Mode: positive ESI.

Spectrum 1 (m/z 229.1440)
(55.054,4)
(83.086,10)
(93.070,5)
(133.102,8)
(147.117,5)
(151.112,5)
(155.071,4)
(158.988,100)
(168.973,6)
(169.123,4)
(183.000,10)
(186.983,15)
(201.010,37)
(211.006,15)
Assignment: Best ion formula, uncertain: C12H21O4+. The call may need more than this one scan. Much of the strong signal is not assigned to this ion. CE 25.

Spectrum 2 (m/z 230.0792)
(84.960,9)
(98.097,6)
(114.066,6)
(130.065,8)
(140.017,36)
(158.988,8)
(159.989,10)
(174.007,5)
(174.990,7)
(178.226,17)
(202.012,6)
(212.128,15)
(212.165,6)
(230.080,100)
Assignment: Ion formula C11H13NNaO3+; adduct and structure open. This ion alone may not settle the call. CE 25.

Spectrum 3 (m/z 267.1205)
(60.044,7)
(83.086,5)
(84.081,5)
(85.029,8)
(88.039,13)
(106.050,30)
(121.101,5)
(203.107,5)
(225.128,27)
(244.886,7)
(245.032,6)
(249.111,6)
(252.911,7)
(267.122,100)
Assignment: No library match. No formula scored well. Small ions: 121.101 C9H13+, 106.050 C3H8NO3+, 88.039 C3H6NO2+, 85.029 C4H5O2+, 84.081 C5H10N+, 83.086 C6H11+, 60.044 C2H6NO+. Possible markers: 84.081 (lysine or pipecolate immonium). CE 25.

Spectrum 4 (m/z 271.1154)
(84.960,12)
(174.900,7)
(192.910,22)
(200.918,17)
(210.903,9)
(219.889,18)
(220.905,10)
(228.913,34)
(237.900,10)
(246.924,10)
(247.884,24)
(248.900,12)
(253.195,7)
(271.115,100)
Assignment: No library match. No formula scored well. CE 25.

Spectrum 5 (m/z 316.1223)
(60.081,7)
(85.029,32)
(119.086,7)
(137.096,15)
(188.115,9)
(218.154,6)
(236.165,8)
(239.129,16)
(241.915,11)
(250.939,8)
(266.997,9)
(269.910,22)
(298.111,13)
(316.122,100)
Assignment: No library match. No formula scored well. Losses from the precursor: H2O to 298.111, SO3 to 236.165. Small ions: 137.096 C9H13O+, 119.086 C9H11+, 85.029 C4H5O2+, 60.081 C3H10N+. Possible markers: 85.029 (the acylcarnitine marker). CE 25.

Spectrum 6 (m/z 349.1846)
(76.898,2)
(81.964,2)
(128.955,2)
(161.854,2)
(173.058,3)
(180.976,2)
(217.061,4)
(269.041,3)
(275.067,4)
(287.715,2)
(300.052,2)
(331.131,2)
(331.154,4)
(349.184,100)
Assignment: Best ion formula, uncertain: C14H30NaO8+. This ion alone may not settle the call. CE 25.

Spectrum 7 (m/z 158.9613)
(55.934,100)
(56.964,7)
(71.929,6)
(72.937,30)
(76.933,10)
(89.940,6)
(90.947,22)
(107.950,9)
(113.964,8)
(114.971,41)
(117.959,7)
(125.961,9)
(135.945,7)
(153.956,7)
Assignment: Likely inorganic or metal-containing ion. (p = 0.80). CE 30.

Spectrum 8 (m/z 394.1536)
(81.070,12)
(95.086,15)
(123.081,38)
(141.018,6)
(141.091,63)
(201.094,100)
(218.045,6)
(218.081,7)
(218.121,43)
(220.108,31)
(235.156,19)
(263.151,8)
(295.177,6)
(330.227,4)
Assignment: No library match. No formula scored well. Losses from the precursor: C6H8O6 to 218.121. Small ions: 141.091 C8H13O2+, 141.018 C6H5O4+, 123.081 C8H11O+, 95.086 C7H11+, 81.070 C6H9+. CE 25.

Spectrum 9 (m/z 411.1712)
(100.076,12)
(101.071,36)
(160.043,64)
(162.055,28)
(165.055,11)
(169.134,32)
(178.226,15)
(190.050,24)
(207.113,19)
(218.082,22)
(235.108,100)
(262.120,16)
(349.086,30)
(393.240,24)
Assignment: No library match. No formula scored well. Small ions: 169.134 C9H17N2O+, 101.071 C4H9N2O+, 100.076 C5H10NO+. CE 25.

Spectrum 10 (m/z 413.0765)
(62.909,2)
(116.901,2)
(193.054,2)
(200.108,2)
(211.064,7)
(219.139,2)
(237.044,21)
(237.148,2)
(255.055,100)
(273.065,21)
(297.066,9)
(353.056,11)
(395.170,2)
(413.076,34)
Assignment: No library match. Candidate ion formulas, none certain: C15H17N4O8S+, score 0.37. Losses from the precursor: C2H4O2 to 353.056, C6H8O6 to 237.044. CE 25.

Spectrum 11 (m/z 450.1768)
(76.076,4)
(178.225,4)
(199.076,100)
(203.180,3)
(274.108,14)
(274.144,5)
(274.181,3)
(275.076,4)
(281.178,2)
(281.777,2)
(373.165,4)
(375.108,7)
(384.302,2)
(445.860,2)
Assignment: Best ion formula, uncertain: C21H25N5NaO5+. This ion alone may not settle the call. (p = 0.77). CE 25.
Peak formulas, by exact mass: 76.076 C3H10NO+ | 199.076 C13H11O2+ | 274.144 C16H20NO3+ | 375.108 C18H16N4NaO4+ loss of C3H9NO

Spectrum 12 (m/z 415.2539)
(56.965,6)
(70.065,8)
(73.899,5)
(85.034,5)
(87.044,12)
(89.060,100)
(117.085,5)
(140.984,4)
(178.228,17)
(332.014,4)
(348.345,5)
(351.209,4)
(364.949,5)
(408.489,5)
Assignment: Tentatively Nonaethylene glycol, OCCOCCOCCOCCOCCOCCOCCOCCOCCO (C18H38O10, [M+H]+). This scan alone may not settle the call. (p = 0.65). CE 60.
Possible structures for C18H38O10 [M+H]+ (probability): 0.65 Nonaethylene glycol, OCCOCCOCCOCCOCCOCCOCCOCCOCCO | 0.35 none of these
Peak formulas, by exact mass: 87.044 C4H7O2+ | 89.060 C4H9O2+

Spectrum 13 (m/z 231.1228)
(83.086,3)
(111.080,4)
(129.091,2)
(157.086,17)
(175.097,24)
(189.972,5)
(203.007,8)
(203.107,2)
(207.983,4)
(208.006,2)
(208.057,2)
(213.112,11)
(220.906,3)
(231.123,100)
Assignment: Likely formula C11H18O5 ([M+H]+, ion C11H19O5+). (p = 0.74). CE 10.
Peak formulas, by exact mass: 83.086 C6H11+ | 111.080 C7H11O+ | 129.091 C7H13O2+ | 157.086 C8H13O3+ loss of C3H6O2 | 175.097 C8H15O4+ loss of C3H4O | 213.112 C11H17O4+ loss of H2O | 231.123 precursor

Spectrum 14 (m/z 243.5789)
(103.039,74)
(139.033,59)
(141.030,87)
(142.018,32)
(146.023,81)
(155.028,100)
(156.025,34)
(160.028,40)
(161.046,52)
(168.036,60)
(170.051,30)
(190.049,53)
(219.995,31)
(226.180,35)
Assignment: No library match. No formula scored well. CE 20.

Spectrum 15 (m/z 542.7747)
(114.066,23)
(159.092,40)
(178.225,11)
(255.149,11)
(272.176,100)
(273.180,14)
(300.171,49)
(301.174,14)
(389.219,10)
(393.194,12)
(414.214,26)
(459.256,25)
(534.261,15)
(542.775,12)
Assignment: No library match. No formula scored well. Small ions: 159.092 C10H11N2+, 114.066 C4H8N3O+. Possible markers: 159.092 (tryptophan immonium). CE 20.

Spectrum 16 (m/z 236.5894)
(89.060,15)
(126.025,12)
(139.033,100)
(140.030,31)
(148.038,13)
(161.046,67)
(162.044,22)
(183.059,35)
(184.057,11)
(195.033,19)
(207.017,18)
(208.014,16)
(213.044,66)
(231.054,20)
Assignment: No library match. No formula scored well. CE 25.

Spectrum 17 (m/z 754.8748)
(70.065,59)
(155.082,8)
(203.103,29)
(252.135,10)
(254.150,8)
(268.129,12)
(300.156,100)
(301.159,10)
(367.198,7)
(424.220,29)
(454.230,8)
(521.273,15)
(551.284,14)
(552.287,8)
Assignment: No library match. No formula scored well. Small ions: 155.082 C7H11N2O2+, 70.065 C4H8N+. Possible markers: 70.065 (proline immonium). CE 25.

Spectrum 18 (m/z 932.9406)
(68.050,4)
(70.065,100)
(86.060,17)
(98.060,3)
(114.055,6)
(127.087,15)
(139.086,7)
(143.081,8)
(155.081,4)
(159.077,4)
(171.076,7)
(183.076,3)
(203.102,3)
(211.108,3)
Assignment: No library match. No formula scored well. Small ions: 171.076 C7H11N2O3+, 143.081 C6H11N2O2+, 139.086 C7H11N2O+, 127.087 C6H11N2O+, 114.055 C5H8NO2+, 86.060 C4H8NO+, 70.065 C4H8N+. Possible markers: 70.065 (proline immonium). CE 80.

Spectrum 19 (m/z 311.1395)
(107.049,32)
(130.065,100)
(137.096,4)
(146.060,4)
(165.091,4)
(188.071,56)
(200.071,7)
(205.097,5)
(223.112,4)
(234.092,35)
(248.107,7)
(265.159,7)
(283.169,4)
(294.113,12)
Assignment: [M+H]+ of C18H18N2O3; a weak lead is O=C(O)C(Cc1c[nH]c2ccccc12)NCc1ccc(O)cc1 or something close to it. (p = 0.52). CE 30.
Possible structures for C18H18N2O3 [M+H]+ (probability): 0.31 O=C(O)C(Cc1c[nH]c2ccccc12)NCc1ccc(O)cc1 | 0.69 none of these
Peak formulas, by exact mass: 107.049 C7H7O+ | 130.065 C9H8N+ | 137.096 C9H13O+ | 188.071 C11H10NO2+ | 200.071 C12H10NO2+ | 205.097 C11H13N2O2+ | 234.092 C16H12NO+ loss of C2H7NO2 | 248.107 C17H14NO+ loss of CH5NO2 | 294.113 C18H16NO3+ loss of NH3

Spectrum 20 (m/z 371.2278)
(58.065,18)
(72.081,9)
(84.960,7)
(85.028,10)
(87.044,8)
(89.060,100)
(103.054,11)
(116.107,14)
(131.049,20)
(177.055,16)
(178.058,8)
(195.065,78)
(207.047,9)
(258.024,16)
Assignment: [M+H]+ of C16H34O9, probably Octaethylene glycol, OCCOCCOCCOCCOCCOCCOCCOCCO. This scan alone may not settle the call. (p = 0.75). CE 50.
Possible structures for C16H34O9 [M+H]+ (probability): 0.75 Octaethylene glycol, OCCOCCOCCOCCOCCOCCOCCOCCO | 0.25 none of these
Peak formulas, by exact mass: 85.028 C4H5O2+ | 87.044 C4H7O2+ | 89.060 C4H9O2+ (piece *CCOCCO) | 103.054 C8H7+ | 131.049 C9H7O+ | 177.055 C10H9O3+ | 195.065 C10H11O4+

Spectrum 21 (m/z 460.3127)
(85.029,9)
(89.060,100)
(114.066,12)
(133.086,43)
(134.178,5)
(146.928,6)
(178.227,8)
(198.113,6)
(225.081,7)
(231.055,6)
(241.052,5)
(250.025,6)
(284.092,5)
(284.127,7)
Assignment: Likely formula C20H42O10 ([M+NH4]+, ion C20H46NO10+). This scan alone may not settle the call. (p = 0.78). CE 40.
Possible structures for C20H42O10 [M+NH4]+ (probability): 0.32 OCCOCCOCCOCCOCCCCOCCOCCOCCOCCO | 0.05 PEG-10EO, CCOCCOCCOCCOCCOCCOCCOCCOCCOCCO | 0.63 none of these
Peak formulas, by exact mass: 85.029 C4H5O2+ | 89.060 C4H9O2+ | 133.086 C6H13O3+ | 198.113 C10H16NO3+

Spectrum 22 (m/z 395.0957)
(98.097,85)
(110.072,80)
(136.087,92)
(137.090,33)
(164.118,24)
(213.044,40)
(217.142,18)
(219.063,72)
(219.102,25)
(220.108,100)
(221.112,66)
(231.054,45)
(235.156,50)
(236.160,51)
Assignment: Ion formula C16H20NaO10+; adduct and structure open. This scan alone may not settle the call. CE 40.

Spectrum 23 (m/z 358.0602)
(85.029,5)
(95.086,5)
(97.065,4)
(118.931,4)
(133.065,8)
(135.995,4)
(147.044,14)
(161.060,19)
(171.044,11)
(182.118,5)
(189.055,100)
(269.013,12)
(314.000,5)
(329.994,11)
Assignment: Ion formula C14H16NO8S+; adduct and structure open. This scan alone may not settle the call. (p = 0.92). CE 40.
Peak formulas, by exact mass: 85.029 C4H5O2+ | 95.086 C7H11+ | 97.065 C6H9O+ | 133.065 C9H9O+ | 147.044 C9H7O2+ | 161.060 C10H9O2+ | 171.044 C11H7O2+ | 189.055 C11H9O3+ | 269.013 C11H9O6S+ loss of C3H7NO2

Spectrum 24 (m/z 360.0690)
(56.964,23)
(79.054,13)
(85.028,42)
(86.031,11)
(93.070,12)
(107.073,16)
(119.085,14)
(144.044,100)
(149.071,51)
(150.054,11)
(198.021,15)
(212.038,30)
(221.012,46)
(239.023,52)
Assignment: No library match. No formula scored well. Small ions: 85.028 C4H5O2+. CE 50.

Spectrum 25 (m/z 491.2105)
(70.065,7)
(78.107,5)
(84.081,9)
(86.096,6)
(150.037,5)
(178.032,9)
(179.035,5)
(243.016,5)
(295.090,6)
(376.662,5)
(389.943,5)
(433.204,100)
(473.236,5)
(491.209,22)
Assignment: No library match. No formula scored well. Small ions: 86.096 C5H12N+, 84.081 C5H10N+, 70.065 C4H8N+. CE 50.

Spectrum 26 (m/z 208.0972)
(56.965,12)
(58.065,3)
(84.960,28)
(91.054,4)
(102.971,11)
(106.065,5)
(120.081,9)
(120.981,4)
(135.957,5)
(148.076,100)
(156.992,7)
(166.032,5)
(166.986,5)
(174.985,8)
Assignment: Likely formula C11H13NO3 ([M+H]+, ion C11H14NO3+). (p = 0.71). CE 40.
Peak formulas, by exact mass: 91.054 C7H7+ | 106.065 C7H8N+ | 120.081 C8H10N+ loss of C3H4O3 | 148.076 C9H10NO+ loss of C2H4O2

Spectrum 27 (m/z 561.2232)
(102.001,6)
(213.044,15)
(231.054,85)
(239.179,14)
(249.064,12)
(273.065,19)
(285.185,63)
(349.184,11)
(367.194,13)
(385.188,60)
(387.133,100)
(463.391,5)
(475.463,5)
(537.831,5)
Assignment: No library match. Candidate ion formulas, none certain: C23H37N4O10S+, score 0.10. CE 30.

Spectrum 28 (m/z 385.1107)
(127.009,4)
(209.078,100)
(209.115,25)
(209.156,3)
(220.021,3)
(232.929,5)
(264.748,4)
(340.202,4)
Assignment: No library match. Candidate ion formulas, none certain: C15H22NaO10+, score 0.35. Losses from the precursor: C6H8O6 to 209.078. CE 30.

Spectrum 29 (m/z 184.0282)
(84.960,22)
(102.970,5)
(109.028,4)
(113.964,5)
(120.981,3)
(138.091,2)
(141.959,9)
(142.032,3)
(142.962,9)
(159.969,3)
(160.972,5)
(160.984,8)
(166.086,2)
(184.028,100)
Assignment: Likely inorganic or metal-containing ion. (p = 0.80). CE 10.

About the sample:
Species named by the depositors: Homo sapiens
Study: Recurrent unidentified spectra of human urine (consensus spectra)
